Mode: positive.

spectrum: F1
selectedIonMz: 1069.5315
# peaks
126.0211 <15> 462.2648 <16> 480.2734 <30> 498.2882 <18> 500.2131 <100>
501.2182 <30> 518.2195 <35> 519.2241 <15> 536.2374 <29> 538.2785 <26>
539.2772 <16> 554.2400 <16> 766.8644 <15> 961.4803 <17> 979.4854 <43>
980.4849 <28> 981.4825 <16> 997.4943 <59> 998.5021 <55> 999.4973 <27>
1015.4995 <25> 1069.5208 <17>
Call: Losses from the precursor: 3 H2O to 1015.4995. No formula scored well. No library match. Observed at 5.1 min.

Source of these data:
Organism: Mus musculus
Instrument: maXis
Preparation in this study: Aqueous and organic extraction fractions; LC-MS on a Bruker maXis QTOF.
Extract: aqueous
Project: Mouse dataset
